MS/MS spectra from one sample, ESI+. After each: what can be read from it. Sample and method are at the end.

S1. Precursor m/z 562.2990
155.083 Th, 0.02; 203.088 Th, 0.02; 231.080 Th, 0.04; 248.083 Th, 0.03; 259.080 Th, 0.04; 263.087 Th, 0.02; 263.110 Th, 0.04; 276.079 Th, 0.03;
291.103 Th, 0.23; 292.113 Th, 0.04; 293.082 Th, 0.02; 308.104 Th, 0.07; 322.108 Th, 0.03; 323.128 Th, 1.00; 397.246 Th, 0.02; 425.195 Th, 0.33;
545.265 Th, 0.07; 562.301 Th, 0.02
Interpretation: Tentative composition C30H44NO9+. Some main peaks are unassigned, so the spectrum may be mixed. Retention 6.3 min.

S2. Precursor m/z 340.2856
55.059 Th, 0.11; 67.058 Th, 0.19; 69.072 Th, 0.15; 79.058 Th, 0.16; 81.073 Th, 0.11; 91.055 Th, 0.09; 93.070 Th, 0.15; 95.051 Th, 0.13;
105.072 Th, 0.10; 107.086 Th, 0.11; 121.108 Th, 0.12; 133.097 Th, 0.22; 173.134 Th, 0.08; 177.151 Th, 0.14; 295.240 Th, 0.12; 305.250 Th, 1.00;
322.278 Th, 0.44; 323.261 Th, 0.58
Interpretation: Likely formula C20H34O3 ([M+NH4]+, ion C20H38NO3+). This scan alone may not settle the call. Retention 6.3 min.
Candidates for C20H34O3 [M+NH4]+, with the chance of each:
- 9-(5-heptylfuran-2-yl)nonanoic acid, CCCCCCCc1ccc(CCCCCCCCC(=O)O)o1, p=9%
- 9-(5-hexyl-3-methylfuran-2-yl)nonanoic acid, CCCCCCc1cc(C)c(CCCCCCCCC(=O)O)o1, p=6%
- none of these, p=85%
Assigned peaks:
- 323.261 = C20H35O3+ loss of NH3
- 305.250 = C20H33O2+ loss of H2O + NH3
- 177.151 = C9H21O3+ loss of C11H17N
- 173.134 = C13H17+ loss of C7H21NO3
- 107.086 = C8H11+
- 95.051 = C6H7O+
- 93.070 = C7H9+
- 91.055 = C7H7+

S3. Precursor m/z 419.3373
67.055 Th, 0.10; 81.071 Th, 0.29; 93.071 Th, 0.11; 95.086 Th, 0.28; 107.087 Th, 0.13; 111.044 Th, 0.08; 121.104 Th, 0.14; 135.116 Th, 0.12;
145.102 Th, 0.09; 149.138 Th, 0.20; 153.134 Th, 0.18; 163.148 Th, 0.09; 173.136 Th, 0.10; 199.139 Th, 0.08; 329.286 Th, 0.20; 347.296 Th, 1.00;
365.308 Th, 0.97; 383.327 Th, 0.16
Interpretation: Likely formula C23H46O6 ([M+H]+, ion C23H47O6+). Retention 6.3 min.
Candidates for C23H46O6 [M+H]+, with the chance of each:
- 9,10,12,13-tetrahydroxytricosanoic acid, CCCCCCCCCCC(O)C(O)CC(O)C(O)CCCCCCCC(=O)O, p=11%
- CCCCCCCC(O)C(O)CCC(O)C(O)CCCCCCCCCC(=O)O (in silico), p=7%
- none of these, p=82%
Assigned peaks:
- 365.308 = C23H41O3+ loss of 3 H2O
- 347.296 = C23H39O2+ loss of H8O4
- 329.286 = C23H37O+ loss of H10O5
- 163.148 = C12H19+
- 145.102 = C11H13+
- 135.116 = C10H15+
- 111.044 = C6H7O2+
- 107.087 = C8H11+
- 95.086 = C7H11+
- 93.071 = C7H9+
- 81.071 = C6H9+
- 67.055 = C5H7+

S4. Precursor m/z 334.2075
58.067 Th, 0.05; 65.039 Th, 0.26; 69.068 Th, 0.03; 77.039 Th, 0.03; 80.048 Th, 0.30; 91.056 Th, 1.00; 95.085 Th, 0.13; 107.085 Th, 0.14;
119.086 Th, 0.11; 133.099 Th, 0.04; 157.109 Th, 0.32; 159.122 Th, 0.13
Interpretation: Small ions: 119.086 C9H11+, 65.039 C5H5+. No confident formula. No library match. Retention 6.3 min.

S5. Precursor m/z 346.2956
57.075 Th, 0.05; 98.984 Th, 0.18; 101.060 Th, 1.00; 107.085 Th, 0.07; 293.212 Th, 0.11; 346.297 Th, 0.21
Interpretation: Tentative formulas, best first: C19H40NO4+, score 0.56. Assuming C19H40NO4+: fragments: 107.085 C8H11+, 101.060 C5H9O2+. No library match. Retention 6.3 min.

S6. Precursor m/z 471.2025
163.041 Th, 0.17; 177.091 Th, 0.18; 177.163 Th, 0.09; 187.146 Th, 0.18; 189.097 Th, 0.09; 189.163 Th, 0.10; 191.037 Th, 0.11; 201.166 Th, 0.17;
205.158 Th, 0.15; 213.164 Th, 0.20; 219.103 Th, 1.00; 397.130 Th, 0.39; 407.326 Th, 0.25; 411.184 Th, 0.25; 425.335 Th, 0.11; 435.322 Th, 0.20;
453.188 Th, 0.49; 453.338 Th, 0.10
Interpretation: Likely formula C26H30O8 ([M+H]+, ion C26H31O8+). Retention 6.3 min.
Assigned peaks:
- 453.188 = C26H29O7+ loss of H2O
- 411.184 = C24H27O6+ loss of C2H4O2
- 397.130 = C22H21O7+ loss of C4H10O
- 219.103 = C13H15O3+
- 213.164 = C16H21+
- 205.158 = C14H21O+
- 201.166 = C15H21+
- 189.163 = C14H21+
- 177.163 = C13H21+
- 177.091 = C11H13O2+

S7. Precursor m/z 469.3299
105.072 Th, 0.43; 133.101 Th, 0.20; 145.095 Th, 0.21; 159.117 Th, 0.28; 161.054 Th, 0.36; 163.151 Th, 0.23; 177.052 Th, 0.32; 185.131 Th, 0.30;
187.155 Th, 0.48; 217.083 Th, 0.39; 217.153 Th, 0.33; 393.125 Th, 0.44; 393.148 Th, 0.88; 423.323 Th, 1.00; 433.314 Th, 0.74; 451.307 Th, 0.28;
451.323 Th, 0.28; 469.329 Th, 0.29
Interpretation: Tentative composition C30H45O4+. Some main peaks are unassigned, so the spectrum may be mixed. Retention 6.3 min.

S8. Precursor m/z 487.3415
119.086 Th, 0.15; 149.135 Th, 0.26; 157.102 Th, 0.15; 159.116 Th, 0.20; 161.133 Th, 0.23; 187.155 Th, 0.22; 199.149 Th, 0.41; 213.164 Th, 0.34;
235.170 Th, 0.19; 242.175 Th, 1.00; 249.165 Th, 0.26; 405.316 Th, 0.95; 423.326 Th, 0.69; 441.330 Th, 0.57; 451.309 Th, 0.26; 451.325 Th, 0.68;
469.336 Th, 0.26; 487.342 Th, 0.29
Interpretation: Tentative composition C30H47O5+. Retention 6.3 min.
Assigned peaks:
- 487.342 = precursor
- 469.336 = C30H45O4+ loss of H2O
- 451.325 = C30H43O3+ loss of 2 H2O
- 423.326 = C29H43O2+ loss of CH2O2 + H2O
- 405.316 = C29H41O+ loss of CH6O4
- 249.165 = C19H21+
- 235.170 = C15H23O2+
- 213.164 = C16H21+
- 199.149 = C15H19+
- 161.133 = C12H17+
- 157.102 = C12H13+
- 119.086 = C9H11+

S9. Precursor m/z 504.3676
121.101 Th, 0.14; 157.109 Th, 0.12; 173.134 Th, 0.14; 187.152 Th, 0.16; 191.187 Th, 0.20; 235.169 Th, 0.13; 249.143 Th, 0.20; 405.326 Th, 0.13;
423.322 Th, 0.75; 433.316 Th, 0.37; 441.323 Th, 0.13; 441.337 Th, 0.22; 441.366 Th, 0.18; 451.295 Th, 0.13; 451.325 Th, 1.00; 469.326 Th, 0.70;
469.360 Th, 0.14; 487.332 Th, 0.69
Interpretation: Ion formula C30H50NO5+; adduct and structure open. Retention 6.3 min.

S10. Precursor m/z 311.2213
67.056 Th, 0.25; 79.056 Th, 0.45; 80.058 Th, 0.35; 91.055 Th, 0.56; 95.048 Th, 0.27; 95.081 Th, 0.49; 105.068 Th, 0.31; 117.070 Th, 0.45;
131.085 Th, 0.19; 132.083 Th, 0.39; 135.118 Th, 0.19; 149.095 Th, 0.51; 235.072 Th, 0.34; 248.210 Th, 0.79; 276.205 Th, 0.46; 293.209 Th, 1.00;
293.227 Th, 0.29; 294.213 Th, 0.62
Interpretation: Tentative composition C18H31O4+. Some main peaks are unassigned, so the spectrum may be mixed. Retention 6.3 min.

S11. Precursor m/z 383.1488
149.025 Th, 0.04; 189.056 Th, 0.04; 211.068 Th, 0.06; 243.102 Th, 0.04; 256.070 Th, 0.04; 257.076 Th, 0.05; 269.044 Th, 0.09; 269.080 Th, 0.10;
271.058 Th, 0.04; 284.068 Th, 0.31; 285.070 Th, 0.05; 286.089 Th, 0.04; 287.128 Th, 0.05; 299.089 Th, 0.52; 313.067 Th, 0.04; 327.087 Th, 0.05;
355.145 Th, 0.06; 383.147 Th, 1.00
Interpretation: Likely formula C22H22O6 ([M+H]+, ion C22H23O6+). Retention 6.4 min.

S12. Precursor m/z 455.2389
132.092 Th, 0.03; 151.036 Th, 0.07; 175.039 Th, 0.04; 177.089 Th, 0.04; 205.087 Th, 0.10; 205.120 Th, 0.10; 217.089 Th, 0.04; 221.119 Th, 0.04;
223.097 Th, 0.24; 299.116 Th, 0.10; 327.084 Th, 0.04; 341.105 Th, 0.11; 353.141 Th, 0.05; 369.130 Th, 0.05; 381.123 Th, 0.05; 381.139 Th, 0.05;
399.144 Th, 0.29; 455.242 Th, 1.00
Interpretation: Likely formula C25H36O6 ([M+Na]+, ion C25H36NaO6+). Class: Benzene and substituted derivatives. Another ion of the same compound would help confirm this. Retention 6.4 min.
Assigned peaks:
- 455.242 = precursor
- 369.130 = C19H22NaO6+ loss of C6H14
- 327.084 = C16H16NaO6+ loss of C9H20
- 223.097 = C12H15O4+
- 221.119 = C13H17O3+
- 205.120 = C11H18NaO2+
- 205.087 = C12H13O3+
- 177.089 = C9H14NaO2+
- 151.036 = C6H8NaO3+

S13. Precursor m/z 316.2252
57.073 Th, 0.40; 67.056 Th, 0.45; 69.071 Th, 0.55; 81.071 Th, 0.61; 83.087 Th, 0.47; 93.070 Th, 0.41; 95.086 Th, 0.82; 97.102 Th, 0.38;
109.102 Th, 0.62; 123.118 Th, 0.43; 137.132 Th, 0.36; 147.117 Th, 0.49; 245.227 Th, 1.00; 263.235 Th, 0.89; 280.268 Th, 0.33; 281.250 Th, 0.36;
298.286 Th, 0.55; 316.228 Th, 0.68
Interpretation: Tentative composition C18H31NNaO2+. Another ion of the same compound would help confirm this. Retention 6.4 min.
Assigned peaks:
- 316.228 = precursor
- 245.227 = C18H29+ loss of H2NNaO2
- 147.117 = C11H15+ loss of C7H16NNaO2
- 137.132 = C10H17+ loss of C8H14NNaO2
- 123.118 = C9H15+ loss of C9H16NNaO2
- 109.102 = C8H13+
- 97.102 = C7H13+
- 95.086 = C7H11+
- 93.070 = C7H9+
- 83.087 = C6H11+
- 81.071 = C6H9+
- 69.071 = C5H9+

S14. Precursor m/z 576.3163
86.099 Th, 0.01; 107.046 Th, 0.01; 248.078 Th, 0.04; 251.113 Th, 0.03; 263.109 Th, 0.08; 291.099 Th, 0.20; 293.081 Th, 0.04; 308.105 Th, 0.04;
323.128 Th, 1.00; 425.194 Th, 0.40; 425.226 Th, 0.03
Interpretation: Tentative composition C31H46NO9+. Some main peaks are unassigned, so the spectrum may be mixed. Retention 6.4 min.

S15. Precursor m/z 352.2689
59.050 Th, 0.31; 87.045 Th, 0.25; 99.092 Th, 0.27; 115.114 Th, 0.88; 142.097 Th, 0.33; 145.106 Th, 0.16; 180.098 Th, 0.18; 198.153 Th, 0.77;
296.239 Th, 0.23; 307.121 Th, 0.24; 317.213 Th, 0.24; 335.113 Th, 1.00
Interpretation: Small ions: 99.092 C5H11N2+, 87.045 C4H7O2+, 59.050 C3H7O+. No confident formula. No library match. Retention 6.4 min.

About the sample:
Source given for the study: unidentified soil organisms
Mass spectrometer: TripleTOF 5600
Material: soil
Method: positive mode, TripleTOF 5600
Dataset: Nitrogen deposition soil samples
